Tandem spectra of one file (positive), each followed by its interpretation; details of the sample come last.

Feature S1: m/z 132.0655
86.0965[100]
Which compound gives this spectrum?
The ion is C5H10NO3+. This scan alone may not settle the call. Much of the strong signal is not assigned to this ion. The spectrum may be mixed. RT 7.3 min. CE 40.

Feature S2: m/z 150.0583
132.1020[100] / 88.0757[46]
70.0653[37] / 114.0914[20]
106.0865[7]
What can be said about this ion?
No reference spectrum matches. No confident formula. Small ions: 88.0757 C4H10NO+, 70.0653 C4H8N+. Commonly read as 70.0653 (proline immonium), though other structures fit. The spectrum may be mixed. RT 7.1 min. CE 40.

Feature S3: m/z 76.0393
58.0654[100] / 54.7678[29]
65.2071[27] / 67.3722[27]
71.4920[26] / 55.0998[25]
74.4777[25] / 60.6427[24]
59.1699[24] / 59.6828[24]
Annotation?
Best ion formula, uncertain: C2H6NO2+. Much of the strong signal is not assigned to this ion. RT 7.2 min. CE 40.

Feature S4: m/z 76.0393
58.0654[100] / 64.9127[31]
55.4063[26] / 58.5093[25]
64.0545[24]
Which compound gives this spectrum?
The ion is C2H6NO2+. Much of the strong signal is not assigned to this ion. RT 7.3 min. CE 40.

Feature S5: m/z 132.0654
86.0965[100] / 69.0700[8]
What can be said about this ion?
The ion is C5H10NO3+. This scan alone may not settle the call. Much of the strong signal is not assigned to this ion. The spectrum may be mixed. RT 7.1 min. CE 40.

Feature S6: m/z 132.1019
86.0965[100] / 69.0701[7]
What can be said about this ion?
[M+H]+ of C6H13NO2; a weak lead is Isoleucine, CCC(C)C(N)C(=O)O or something close to it. RT 7.2 min. CE 40.
Possible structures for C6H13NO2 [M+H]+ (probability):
Isoleucine, CCC(C)C(N)C(=O)O, p=0.32
Leucine, CC(C)CC(N)C(=O)O, p=0.09
Norleucine, CCCCC(N)C(=O)O, p=0.03
not listed, p=0.56
Assigned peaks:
86.0965 C5H12N+
69.0701 C5H9+

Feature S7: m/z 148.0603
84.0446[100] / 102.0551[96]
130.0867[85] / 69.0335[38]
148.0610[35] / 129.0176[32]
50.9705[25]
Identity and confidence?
Likely glutamic acid, NC(CCC(=O)O)C(=O)O or a close isomer (C5H9NO4, [M+H]+). The spectrum may be mixed. RT 7.2 min. CE 40.
Possible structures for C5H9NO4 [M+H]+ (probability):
glutamic acid, NC(CCC(=O)O)C(=O)O, p=0.41
not listed, p=0.59
Assigned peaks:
148.0610 precursor
102.0551 C4H8NO2+
84.0446 C4H6NO+
69.0335 C4H5O+

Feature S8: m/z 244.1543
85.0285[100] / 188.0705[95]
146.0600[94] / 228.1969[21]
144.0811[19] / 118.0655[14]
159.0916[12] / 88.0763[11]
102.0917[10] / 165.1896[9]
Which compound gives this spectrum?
Best ion formula, uncertain: C12H22NO4+. RT 7.2 min. CE 40.
Assigned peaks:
146.0600 C9H8NO+
144.0811 C10H10N+
118.0655 C8H8N+
102.0917 C5H12NO+
88.0763 C4H10NO+
85.0285 C4H5O2+

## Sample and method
Sample origin: Mus musculus
Mass spectrometer: Thermo Q Exactive Orbitrap
Study design: Tests whether myeloid arginase-1 activity drives arginine depletion in the pancreatic tumor microenvironment. Orthotopic pancreatic tumors were grown in myeloid Arg1 knockout mice versus floxed controls, or in mice given the arginase inhibitor CB-1158 versus vehicle. Amino acids in tumor interstitial fluid were measured.
Sample metadata: material: tumor interstitial fluid (pancreatic ductal adenocarcinoma); genotype: myeloid Arg1 knockout (LysM-Cre; Arg1fl/fl); chromatography: HILIC; XBridge Amide (100 x 4.6mm,3.5um)
Title: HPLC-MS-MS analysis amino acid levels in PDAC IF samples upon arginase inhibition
